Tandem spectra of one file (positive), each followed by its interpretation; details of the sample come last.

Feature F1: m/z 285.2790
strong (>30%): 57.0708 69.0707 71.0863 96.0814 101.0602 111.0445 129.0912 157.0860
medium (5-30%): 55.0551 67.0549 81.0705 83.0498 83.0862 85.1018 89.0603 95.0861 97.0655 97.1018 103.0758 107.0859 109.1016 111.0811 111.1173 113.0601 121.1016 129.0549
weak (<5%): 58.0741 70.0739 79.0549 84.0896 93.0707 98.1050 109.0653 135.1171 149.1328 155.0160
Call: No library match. No formula scored well. Low-mass fragments fit 129.0912 C7H13O2+, 111.1173 C8H15+, 103.0758 C5H11O2+, 101.0602 C5H9O2+, 97.1018 C7H13+, 89.0603 C4H9O2+, 85.1018 C6H13+, 83.0862 C6H11+, 83.0498 C5H7O+, 81.0705 C6H9+, 71.0863 C5H11+, 69.0707 C5H9+, 67.0549 C5H7+. RT = 3728 s

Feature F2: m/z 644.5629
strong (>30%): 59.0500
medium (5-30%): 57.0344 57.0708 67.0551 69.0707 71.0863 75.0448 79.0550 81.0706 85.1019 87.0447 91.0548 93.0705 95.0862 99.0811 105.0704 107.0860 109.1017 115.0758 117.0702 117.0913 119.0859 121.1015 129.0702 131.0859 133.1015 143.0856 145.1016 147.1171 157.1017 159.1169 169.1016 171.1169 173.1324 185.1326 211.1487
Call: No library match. No formula scored well. Low-mass fragments fit 169.1016 C13H13+, 159.1169 C12H15+, 157.1017 C12H13+, 147.1171 C11H15+, 145.1016 C11H13+, 143.0856 C11H11+, 131.0859 C10H11+, 129.0702 C10H9+, 121.1015 C9H13+, 119.0859 C9H11+, 117.0913 C6H13O2+, 117.0702 C9H9+, 115.0758 C6H11O2+, 109.1017 C8H13+, 107.0860 C8H11+, 105.0704 C8H9+, 99.0811 C6H11O+, 95.0862 C7H11+, 93.0705 C7H9+, 91.0548 C7H7+, 87.0447 C4H7O2+, 85.1019 C6H13+, 81.0706 C6H9+, 79.0550 C6H7+, 75.0448 C3H7O2+, 71.0863 C5H11+, 69.0707 C5H9+, 67.0551 C5H7+. RT = 3728 s

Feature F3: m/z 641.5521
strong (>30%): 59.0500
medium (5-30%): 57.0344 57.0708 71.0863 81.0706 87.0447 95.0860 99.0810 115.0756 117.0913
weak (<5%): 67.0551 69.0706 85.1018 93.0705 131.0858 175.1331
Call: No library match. No formula scored well. Low-mass fragments fit 117.0913 C6H13O2+, 115.0756 C6H11O2+, 99.0810 C6H11O+, 95.0860 C7H11+, 87.0447 C4H7O2+, 81.0706 C6H9+, 71.0863 C5H11+, 59.0500 C3H7O+. RT = 3729 s

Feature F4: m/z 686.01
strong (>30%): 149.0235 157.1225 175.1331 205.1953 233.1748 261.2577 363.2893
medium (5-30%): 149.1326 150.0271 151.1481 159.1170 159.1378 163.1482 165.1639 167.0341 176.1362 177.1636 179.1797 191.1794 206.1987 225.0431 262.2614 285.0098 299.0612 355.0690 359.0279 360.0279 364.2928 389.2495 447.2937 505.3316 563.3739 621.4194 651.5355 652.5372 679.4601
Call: Likely siloxane background ion. A better scan would help confirm this. (p = 0.93). RT = 3730 s

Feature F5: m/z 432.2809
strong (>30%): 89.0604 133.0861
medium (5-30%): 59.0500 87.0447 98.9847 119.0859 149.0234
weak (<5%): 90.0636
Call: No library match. No formula scored well. Low-mass fragments fit 119.0859 C9H11+, 89.0604 C4H9O2+, 87.0447 C4H7O2+. RT = 3730 s

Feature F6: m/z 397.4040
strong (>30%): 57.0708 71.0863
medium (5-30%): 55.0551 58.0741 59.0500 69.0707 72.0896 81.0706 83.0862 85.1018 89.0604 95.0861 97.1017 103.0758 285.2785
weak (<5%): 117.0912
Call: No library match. No formula scored well. Low-mass fragments fit 103.0758 C5H11O2+, 97.1017 C7H13+, 95.0861 C7H11+, 89.0604 C4H9O2+, 85.1018 C6H13+, 83.0862 C6H11+, 81.0706 C6H9+, 71.0863 C5H11+, 69.0707 C5H9+, 59.0500 C3H7O+. RT = 3731 s

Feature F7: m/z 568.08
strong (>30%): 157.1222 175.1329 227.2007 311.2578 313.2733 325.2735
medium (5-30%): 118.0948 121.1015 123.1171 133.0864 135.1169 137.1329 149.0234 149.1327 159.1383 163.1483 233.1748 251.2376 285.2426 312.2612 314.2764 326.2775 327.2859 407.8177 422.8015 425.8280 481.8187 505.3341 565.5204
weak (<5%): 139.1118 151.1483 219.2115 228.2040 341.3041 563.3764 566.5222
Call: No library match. No formula scored well. Low-mass fragments fit 163.1483 C12H19+, 159.1383 C9H19O2+, 149.1327 C11H17+, 137.1329 C10H17+, 135.1169 C10H15+, 123.1171 C9H15+, 121.1015 C9H13+. RT = 3731 s

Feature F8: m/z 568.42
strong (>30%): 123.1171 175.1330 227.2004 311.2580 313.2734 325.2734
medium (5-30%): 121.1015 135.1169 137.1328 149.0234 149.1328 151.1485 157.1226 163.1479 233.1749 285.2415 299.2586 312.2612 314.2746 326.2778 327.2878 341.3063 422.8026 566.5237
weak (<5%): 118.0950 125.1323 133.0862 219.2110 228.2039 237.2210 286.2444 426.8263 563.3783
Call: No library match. No formula scored well. Low-mass fragments fit 157.1226 C9H17O2+, 151.1485 C11H19+, 149.1328 C11H17+, 137.1328 C10H17+, 135.1169 C10H15+, 123.1171 C9H15+, 121.1015 C9H13+. RT = 3733 s

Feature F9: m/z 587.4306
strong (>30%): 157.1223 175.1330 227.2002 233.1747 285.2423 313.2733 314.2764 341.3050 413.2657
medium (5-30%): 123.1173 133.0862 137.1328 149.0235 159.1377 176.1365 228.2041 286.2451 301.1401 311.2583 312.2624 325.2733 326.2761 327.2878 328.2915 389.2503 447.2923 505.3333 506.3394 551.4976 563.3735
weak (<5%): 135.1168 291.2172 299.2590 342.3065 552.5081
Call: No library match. No formula scored well. Low-mass fragments fit 137.1328 C10H17+, 123.1173 C9H15+. RT = 3734 s

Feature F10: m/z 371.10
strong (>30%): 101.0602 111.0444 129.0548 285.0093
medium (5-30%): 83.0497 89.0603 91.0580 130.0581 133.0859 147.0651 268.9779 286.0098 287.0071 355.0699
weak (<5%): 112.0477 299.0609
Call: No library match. No formula scored well. Low-mass fragments fit 129.0548 C6H9O3+, 111.0444 C6H7O2+, 101.0602 C5H9O2+, 89.0603 C4H9O2+, 83.0497 C5H7O+. RT = 3734 s

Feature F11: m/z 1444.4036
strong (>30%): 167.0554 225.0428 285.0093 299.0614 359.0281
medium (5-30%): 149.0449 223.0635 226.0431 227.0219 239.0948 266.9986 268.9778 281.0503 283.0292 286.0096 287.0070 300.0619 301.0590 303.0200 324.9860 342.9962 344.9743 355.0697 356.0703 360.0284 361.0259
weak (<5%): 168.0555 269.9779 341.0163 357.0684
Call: Likely siloxane background ion. (p = 0.95). RT = 3734 s

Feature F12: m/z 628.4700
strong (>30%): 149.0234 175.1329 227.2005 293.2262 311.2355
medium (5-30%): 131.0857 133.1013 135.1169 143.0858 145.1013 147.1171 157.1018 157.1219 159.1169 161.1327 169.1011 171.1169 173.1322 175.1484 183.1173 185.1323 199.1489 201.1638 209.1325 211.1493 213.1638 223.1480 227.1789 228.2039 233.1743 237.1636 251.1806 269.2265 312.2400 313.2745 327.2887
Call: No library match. No formula scored well. Low-mass fragments fit 161.1327 C12H17+, 157.1018 C12H13+, 147.1171 C11H15+, 145.1013 C11H13+, 143.0858 C11H11+, 135.1169 C10H15+, 131.0857 C10H11+. RT = 3735 s

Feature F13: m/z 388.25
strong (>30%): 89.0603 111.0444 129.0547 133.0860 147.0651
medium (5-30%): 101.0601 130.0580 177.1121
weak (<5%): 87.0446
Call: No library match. No formula scored well. Low-mass fragments fit 111.0444 C6H7O2+, 101.0601 C5H9O2+, 89.0603 C4H9O2+. RT = 3735 s

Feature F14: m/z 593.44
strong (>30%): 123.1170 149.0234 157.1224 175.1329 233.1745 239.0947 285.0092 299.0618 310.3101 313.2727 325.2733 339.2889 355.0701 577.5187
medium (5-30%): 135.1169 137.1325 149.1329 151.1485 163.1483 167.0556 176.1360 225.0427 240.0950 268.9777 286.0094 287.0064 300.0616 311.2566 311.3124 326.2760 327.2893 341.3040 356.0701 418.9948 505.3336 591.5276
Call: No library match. No formula scored well. Low-mass fragments fit 163.1483 C12H19+, 151.1485 C11H19+, 149.1329 C11H17+, 135.1169 C10H15+, 123.1170 C9H15+. RT = 3736 s

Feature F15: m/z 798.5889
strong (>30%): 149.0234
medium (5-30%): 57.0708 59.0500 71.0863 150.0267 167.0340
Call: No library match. No formula scored well. Low-mass fragments fit 71.0863 C5H11+, 59.0500 C3H7O+. RT = 3736 s

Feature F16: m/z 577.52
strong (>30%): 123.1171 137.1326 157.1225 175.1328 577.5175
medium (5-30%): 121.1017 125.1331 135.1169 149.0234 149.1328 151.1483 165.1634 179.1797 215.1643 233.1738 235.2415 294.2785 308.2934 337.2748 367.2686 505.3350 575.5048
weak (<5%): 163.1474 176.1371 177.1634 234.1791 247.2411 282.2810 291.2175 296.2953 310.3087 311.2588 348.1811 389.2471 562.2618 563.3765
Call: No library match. No formula scored well. Low-mass fragments fit 151.1483 C11H19+, 149.1328 C11H17+, 137.1326 C10H17+, 135.1169 C10H15+, 125.1331 C9H17+, 123.1171 C9H15+, 121.1017 C9H13+. RT = 3736 s

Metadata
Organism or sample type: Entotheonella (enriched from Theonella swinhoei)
Mass spectrometer: Q Exactive
Preparation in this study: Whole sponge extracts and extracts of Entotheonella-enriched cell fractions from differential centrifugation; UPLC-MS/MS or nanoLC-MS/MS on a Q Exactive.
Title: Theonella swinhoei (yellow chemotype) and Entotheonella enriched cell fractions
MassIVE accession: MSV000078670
